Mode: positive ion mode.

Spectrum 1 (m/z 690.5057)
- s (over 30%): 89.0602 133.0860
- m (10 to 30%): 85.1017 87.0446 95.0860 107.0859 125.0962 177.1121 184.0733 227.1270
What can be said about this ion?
Tentative formulas, best first: C37H73NO8P+, score 0.85. If right, neutral C37H72NO8P, [M+H]+. Assuming C37H73NO8P+: main product ions: 227.1270 C12H19O4+, 184.0733 C5H15NO4P+, 107.0859 C8H11+, 95.0860 C7H11+, 87.0446 C4H7O2+, 85.1017 C6H13+. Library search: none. RT 5.0 min.

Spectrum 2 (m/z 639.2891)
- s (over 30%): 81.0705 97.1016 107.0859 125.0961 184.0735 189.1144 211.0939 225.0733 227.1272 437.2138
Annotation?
Low-mass fragments fit 107.0859 C8H11+, 97.1016 C7H13+, 81.0705 C6H9+. Tentative formulas, best first: C32H44N2NaO10+, score 0.12. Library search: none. RT 4.5 min.

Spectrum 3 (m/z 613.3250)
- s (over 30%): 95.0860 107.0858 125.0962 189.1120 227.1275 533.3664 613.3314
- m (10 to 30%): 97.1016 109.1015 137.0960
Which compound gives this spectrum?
Low-mass fragments fit 137.0960 C9H13O+, 109.1015 C8H13+, 107.0858 C8H11+, 97.1016 C7H13+, 95.0860 C7H11+. No formula scored well. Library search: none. RT 4.9 min.

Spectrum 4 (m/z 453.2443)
- s (over 30%): 107.0859 [C8H11+] 125.0963 163.1116 [C11H15O+] 227.1275 [C12H19O4+]
- m (10 to 30%): 93.0704 [C7H9+] 95.0859 [C7H11+] 97.1016 [C7H13+] 135.1168 [C10H15+] 145.1011 [C11H13+] 209.1153 [C10H18NaO3+]
What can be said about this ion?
Tentative composition C22H38NaO8+. This ion alone may not settle the call. Confidence 0.85. RT 4.4 min.

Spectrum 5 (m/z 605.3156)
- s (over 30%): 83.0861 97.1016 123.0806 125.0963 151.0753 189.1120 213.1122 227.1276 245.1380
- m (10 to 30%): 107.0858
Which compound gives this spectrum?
Tentative formulas, best first: C29H49O13+, score 0.67. Assuming C29H49O13+: main product ions: 245.1380 C12H21O5+, 227.1276 C12H19O4+, 213.1122 C11H17O4+, 189.1120 C9H17O4+, 151.0753 C9H11O2+, 107.0858 C8H11+, 97.1016 C7H13+, 83.0861 C6H11+. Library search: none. RT 4.3 min.

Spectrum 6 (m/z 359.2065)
- s (over 30%): 89.0602 [C4H9O2+] 160.0968 197.0808 [C10H13O4+]
- m (10 to 30%): 101.0965 [C6H13O+] 145.1223 [C8H17O2+] 151.0753 [C9H11O2+] 240.2319 285.1330 [C14H21O6+ loss of C4H10O]
- w (up to 10%): 123.0805 179.0703 [C10H11O3+]
What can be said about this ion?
C18H31O7+; most likely C18H30O7 as [M+H]+. No structure assigned. Confidence 0.89. RT 4.2 min.

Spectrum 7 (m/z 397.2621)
- s (over 30%): 106.0655 [C7H8N+] 109.1015 [C8H13+] 298.1911 [C18H24N3O+ loss of C5H9NO]
- m (10 to 30%): 97.1017 [C7H13+] 107.0858 [C8H11+] 125.0962 132.0444 [C8H6NO+] 189.1122 299.1944 324.1702 [C19H22N3O2+ loss of C4H11N]
Which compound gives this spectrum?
C23H33N4O2+; most likely C23H32N4O2 as [M+H]+. No structure assigned. Confidence 0.78. RT 4.9 min.
Chance of each structure for C23H32N4O2 [M+H]+: CCCCNC(=O)Nc1ccc(Cc2ccc(NC(=O)NCCCC)cc2)cc1: 0.43; CC(C)CNC(=O)Nc1ccc(Cc2ccc(NC(=O)NCC(C)C)cc2)cc1: 0.05; other: 0.52

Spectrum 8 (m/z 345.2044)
- s (over 30%): 203.1066 [C13H15O2+]
- m (10 to 30%): 204.1099 241.2354 285.1846 [C19H25O2+ loss of C2H4O2] 345.2056 [C21H29O4+ (precursor)]
- w (up to 10%): 91.0547 [C7H7+] 155.1066 [C9H15O2+] 171.0804 [C12H11O+] 226.2163 227.1431 [C16H19O+]
What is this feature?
Tentative composition C21H29O4+. Confidence 0.72. RT 4.8 min.

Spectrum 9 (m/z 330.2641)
- s (over 30%): 116.0708 [C5H10NO2+] 270.2425 [C16H32NO2+ loss of C2H4O2] 330.2636 [C18H36NO4+ (precursor)]
- m (10 to 30%): 81.0704 [C6H9+] 93.0703 [C7H9+] 95.0860 [C7H11+] 107.0858 [C8H11+] 125.0962 149.0598 [C9H9O2+] 271.2460
Which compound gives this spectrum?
C18H36NO4+; most likely C18H35NO4 as [M+H]+. No structure assigned. Confidence 0.74. RT 4.5 min.
Chance of each structure for C18H35NO4 [M+H]+: CCCCCCCCCCCCNC(C(=O)O)C(C)OC(C)=O: 0.22; 3-[2-carboxyethyl(dodecyl)amino]propanoic acid, CCCCCCCCCCCCN(CCC(=O)O)CCC(=O)O: 0.09; other: 0.69

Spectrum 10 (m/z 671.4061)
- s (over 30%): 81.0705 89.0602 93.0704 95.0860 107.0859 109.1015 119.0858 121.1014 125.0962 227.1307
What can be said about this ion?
Low-mass fragments fit 121.1014 C9H13+, 119.0858 C9H11+, 109.1015 C8H13+, 107.0859 C8H11+, 95.0860 C7H11+, 93.0704 C7H9+, 89.0602 C4H9O2+, 81.0705 C6H9+. Commonly read as 89.0602 (polyethylene glycol unit), though other structures fit. No formula scored well. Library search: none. RT 5.1 min.

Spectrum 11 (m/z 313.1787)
- s (over 30%): 159.0804 [C11H11O+] 185.0960 [C13H13O+] 313.1794 [C20H25O3+ (precursor)]
- m (10 to 30%): 149.0596 [C9H9O2+] 212.2008
- w (up to 10%): 95.0860 [C7H11+] 157.1012 [C12H13+] 160.0837 186.0994 267.1739 [C19H23O+ loss of CH2O2]
Best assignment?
C20H25O3+; most likely C20H24O3 as [M+H]+. No structure assigned. Confidence 0.77. RT 4.1 min.
Chance of each structure: Cc1c2c(cc3occc13)C1(C)CCCC(C)(C(=O)O)C1CC2 as [M+H]+: 0.11; C=C(CO)c1ccc2c(c1)C(O)CC1C(C)(C(=O)O)CCCC21C as [M+H-H2O]+: 0.03; other: 0.86

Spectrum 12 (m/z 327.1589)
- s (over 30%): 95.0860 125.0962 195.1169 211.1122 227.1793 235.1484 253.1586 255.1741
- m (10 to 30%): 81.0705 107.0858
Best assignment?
Precursor loses C2H2O3 to 253.1586, C5H8O4 to 195.1169. Tentative formulas, best first: C20H23O4+, score 0.74. Assuming C20H23O4+: assigned ions: 255.1741 C18H23O+, 253.1586 C18H21O+, 235.1484 C18H19+, 227.1793 C17H23+, 211.1122 C15H15O+, 195.1169 C15H15+, 107.0858 C8H11+, 95.0860 C7H11+, 81.0705 C6H9+. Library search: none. RT 4.0 min.

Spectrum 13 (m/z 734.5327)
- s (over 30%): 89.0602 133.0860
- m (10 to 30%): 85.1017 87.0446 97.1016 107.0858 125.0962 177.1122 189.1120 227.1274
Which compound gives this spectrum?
Tentative formulas, best first: C39H77NO9P+, score 0.82. If right, neutral C39H76NO9P, [M+H]+. Assuming C39H77NO9P+: fragments: 227.1274 C12H19O4+, 189.1120 C9H17O4+, 107.0858 C8H11+, 97.1016 C7H13+, 87.0446 C4H7O2+, 85.1017 C6H13+. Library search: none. RT 5.0 min.

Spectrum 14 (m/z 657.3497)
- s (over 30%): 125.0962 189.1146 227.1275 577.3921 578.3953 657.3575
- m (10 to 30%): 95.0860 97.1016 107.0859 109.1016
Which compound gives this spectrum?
Precursor loses SO3 to 577.3921. Low-mass fragments fit 109.1016 C8H13+, 107.0859 C8H11+, 97.1016 C7H13+, 95.0860 C7H11+. No formula scored well. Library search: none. RT 4.9 min.

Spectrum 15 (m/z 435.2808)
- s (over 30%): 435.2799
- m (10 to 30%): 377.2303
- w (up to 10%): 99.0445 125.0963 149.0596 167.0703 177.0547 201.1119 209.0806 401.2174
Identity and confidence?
Low-mass fragments fit 99.0445 C5H7O2+. No formula scored well. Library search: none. RT 3.9 min.

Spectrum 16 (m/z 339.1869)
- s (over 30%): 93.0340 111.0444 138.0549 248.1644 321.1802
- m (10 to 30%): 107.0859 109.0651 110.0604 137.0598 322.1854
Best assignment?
Low-mass fragments fit 138.0549 C7H8NO2+, 111.0444 C6H7O2+, 110.0604 C6H8NO+, 109.0651 C7H9O+, 107.0859 C8H11+, 93.0340 C6H5O+. No formula scored well. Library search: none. RT 4.1 min.

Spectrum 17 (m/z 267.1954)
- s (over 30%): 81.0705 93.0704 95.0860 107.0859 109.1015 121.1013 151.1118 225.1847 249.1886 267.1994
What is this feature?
Precursor loses C2H2O to 225.1847. Low-mass fragments fit 151.1118 C10H15O+, 121.1013 C9H13+, 109.1015 C8H13+, 107.0859 C8H11+, 95.0860 C7H11+, 93.0704 C7H9+, 81.0705 C6H9+. No formula scored well. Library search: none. RT 4.8 min.

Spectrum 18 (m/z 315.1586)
- s (over 30%): 187.0753 [C12H11O2+]
- m (10 to 30%): 149.0596 [C9H9O2+] 188.0786 212.2007 315.1583 [C19H23O4+ (precursor)]
- w (up to 10%): 93.0703 [C7H9+] 111.0807 [C7H11O+] 199.0753 [C13H11O2+] 213.0910 [C14H13O2+] 269.1534 [C18H21O2+ loss of CH2O2]
What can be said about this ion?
[M+H]+ of C19H22O4; a weak lead is CC(=O)c1ccc2c(c1)C(=O)CC1C(C)(C(=O)O)CCCC21C or something close to it. Confidence 0.50. RT 4.2 min.
Chance of each structure for C19H22O4 [M+H]+: CC(=O)c1ccc2c(c1)C(=O)CC1C(C)(C(=O)O)CCCC21C: 0.26; other: 0.74

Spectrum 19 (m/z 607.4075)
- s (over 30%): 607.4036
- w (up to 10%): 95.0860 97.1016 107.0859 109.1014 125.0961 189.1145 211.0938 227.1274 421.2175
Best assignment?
Low-mass fragments fit 109.1014 C8H13+, 107.0859 C8H11+, 97.1016 C7H13+, 95.0860 C7H11+. No formula scored well. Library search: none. RT 5.1 min.

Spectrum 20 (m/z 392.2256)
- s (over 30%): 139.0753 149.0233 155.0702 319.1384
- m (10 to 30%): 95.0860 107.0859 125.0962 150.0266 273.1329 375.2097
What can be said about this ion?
Low-mass fragments fit 155.0702 C8H11O3+, 107.0859 C8H11+, 95.0860 C7H11+. Tentative formulas, best first: C16H35NNaO8+, score 0.09. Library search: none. RT 3.9 min.

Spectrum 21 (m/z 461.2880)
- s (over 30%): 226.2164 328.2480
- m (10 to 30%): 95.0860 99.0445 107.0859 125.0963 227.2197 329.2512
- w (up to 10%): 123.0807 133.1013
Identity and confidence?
Low-mass fragments fit 133.1013 C10H13+, 107.0859 C8H11+, 99.0445 C5H7O2+, 95.0860 C7H11+. No formula scored well. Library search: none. RT 4.2 min.

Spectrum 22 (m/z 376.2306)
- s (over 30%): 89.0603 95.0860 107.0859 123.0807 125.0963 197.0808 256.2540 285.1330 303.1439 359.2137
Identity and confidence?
Low-mass fragments fit 107.0859 C8H11+, 95.0860 C7H11+, 89.0603 C4H9O2+. Commonly read as 89.0603 (polyethylene glycol unit), though other structures fit. No formula scored well. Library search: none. RT 4.8 min.

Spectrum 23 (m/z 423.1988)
- s (over 30%): 149.0233 [C8H5O3+] 201.1484 [C11H21O3+]
- m (10 to 30%): 109.1015 [C8H13+] 127.1118 [C8H15O+] 202.1518
- w (up to 10%): 75.0447 [C3H7O2+] 89.0602 [C4H9O2+] 145.1223 [C8H17O2+] 150.0267 223.0599 [C11H11O5+]
What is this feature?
Tentative composition C20H32NaO8+. This ion alone may not settle the call. Confidence 0.51. RT 4.6 min.

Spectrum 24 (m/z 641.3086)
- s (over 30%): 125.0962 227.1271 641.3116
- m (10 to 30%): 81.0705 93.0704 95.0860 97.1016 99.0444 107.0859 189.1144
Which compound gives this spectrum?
Low-mass fragments fit 107.0859 C8H11+, 99.0444 C5H7O2+, 97.1016 C7H13+, 95.0860 C7H11+, 93.0704 C7H9+, 81.0705 C6H9+. Tentative formulas, best first: C37H46NaO8+, score 0.19. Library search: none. RT 4.6 min.

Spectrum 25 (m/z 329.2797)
- s (over 30%): 84.0813 [C5H10N+] 203.1065 240.2320 [C15H30NO+ loss of C3H7NO2] 329.2796 [C18H37N2O3+ (precursor)]
- m (10 to 30%): 130.0864 [C6H12NO2+] 266.2477 [C17H32NO+ loss of CH5NO2]
- w (up to 10%): 85.0845 95.0860 [C7H11+] 147.1127 [C6H15N2O2+] 241.2354
Annotation?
C18H37N2O3+; most likely C18H36N2O3 as [M+H]+. No structure assigned. Likely class: Carboxylic acids and derivatives. Confidence 0.87. RT 4.3 min.
Chance of each structure for C18H36N2O3 [M+H]+: Lauroyl Lysine, CCCCCCCCCCCC(=O)NCCCCC(N)C(=O)O: 0.26; Lys-C12:0, CCCCCCCCCCCC(=O)NC(CCCCN)C(=O)O: 0.08; other: 0.66

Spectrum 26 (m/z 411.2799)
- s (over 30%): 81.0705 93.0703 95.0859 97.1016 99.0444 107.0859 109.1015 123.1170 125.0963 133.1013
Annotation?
Low-mass fragments fit 133.1013 C10H13+, 123.1170 C9H15+, 109.1015 C8H13+, 107.0859 C8H11+, 99.0444 C5H7O2+, 97.1016 C7H13+, 95.0859 C7H11+, 93.0703 C7H9+, 81.0705 C6H9+. No formula scored well. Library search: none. RT 4.4 min.

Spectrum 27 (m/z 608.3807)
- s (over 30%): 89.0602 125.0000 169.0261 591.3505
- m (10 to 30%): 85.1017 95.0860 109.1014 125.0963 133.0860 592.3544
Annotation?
Low-mass fragments fit 133.0860 C6H13O3+, 109.1014 C8H13+, 95.0860 C7H11+, 89.0602 C4H9O2+, 85.1017 C6H13+. Commonly read as 133.0860 (polyethylene glycol unit), 89.0602 (polyethylene glycol unit), though other structures fit. No formula scored well. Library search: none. RT 4.9 min.

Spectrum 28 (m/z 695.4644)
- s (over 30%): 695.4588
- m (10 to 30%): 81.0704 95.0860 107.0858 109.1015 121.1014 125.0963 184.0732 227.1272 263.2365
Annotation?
Tentative formulas, best first: C39H68O8P+, score 0.81. If right, neutral C39H67O8P, [M+H]+. Assuming C39H68O8P+: main product ions: 263.2365 C18H31O+, 227.1272 C12H19O4+, 121.1014 C9H13+, 109.1015 C8H13+, 107.0858 C8H11+, 95.0860 C7H11+, 81.0704 C6H9+. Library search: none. RT 5.1 min.

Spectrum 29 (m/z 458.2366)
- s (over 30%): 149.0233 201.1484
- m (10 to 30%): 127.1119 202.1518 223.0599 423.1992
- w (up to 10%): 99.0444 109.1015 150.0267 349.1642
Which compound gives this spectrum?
Precursor loses H2O + NH3 to 423.1992. Low-mass fragments fit 127.1119 C8H15O+, 109.1015 C8H13+. No formula scored well. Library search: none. RT 4.6 min.

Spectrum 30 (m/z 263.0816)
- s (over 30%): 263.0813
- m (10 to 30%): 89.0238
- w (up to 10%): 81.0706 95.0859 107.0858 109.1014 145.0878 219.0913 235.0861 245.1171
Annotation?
Precursor loses CO to 235.0861, CO2 to 219.0913. Tentative formulas, best first: C9H21KO4P+, score 0.79. If right, neutral C9H21O4P, [M+K]+. Assuming C9H21KO4P+: peaks explained: 235.0861 C8H21KO3P+, 109.1014 C8H13+, 107.0858 C8H11+, 95.0859 C7H11+, 81.0706 C6H9+. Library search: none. RT 4.6 min.

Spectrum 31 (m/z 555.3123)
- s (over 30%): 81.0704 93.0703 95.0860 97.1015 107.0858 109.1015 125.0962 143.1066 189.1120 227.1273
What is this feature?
Low-mass fragments fit 143.1066 C8H15O2+, 109.1015 C8H13+, 107.0858 C8H11+, 97.1015 C7H13+, 95.0860 C7H11+, 93.0703 C7H9+, 81.0704 C6H9+. Tentative formulas, best first: C24H47N2O12+, score 0.28. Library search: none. RT 5.0 min.

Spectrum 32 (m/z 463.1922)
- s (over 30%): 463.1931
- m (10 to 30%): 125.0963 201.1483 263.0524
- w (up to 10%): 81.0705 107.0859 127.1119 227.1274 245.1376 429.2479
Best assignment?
Low-mass fragments fit 127.1119 C8H15O+, 107.0859 C8H11+, 81.0705 C6H9+. No formula scored well. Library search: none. RT 4.6 min.

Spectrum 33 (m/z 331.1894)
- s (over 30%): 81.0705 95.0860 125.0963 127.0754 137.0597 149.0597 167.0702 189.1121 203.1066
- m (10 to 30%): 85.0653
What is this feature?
Low-mass fragments fit 127.0754 C7H11O2+, 95.0860 C7H11+, 85.0653 C5H9O+, 81.0705 C6H9+. Tentative formulas, best first: C20H27O4+, score 0.44. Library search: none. RT 4.1 min.

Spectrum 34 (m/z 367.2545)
- s (over 30%): 367.2556 [C18H36N2NaO4+ (precursor)]
- m (10 to 30%): 95.0860 [C7H11+] 99.0445 [C5H7O2+] 142.0475 [C4H9NNaO3+]
- w (up to 10%): 81.0705 [C6H9+] 93.0704 [C7H9+] 107.0859 [C8H11+] 109.1015 [C8H13+] 123.0805 125.0964
Annotation?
C18H36N2NaO4+; most likely C18H36N2O4 as [M+Na]+. No structure assigned. Confidence 0.86. RT 4.2 min.
Chance of each structure for C18H36N2O4 [M+Na]+: CCCCCCCCCCCC(=O)NCCN(CCO)CC(=O)O: 0.45; other: 0.55

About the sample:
Listed for the study as a whole: Homo sapiens, environmental samples
Acquired on: Orbitrap (Q-Exactive)
Preparation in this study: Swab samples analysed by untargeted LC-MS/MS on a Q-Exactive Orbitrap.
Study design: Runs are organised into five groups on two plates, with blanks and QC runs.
Material: swab
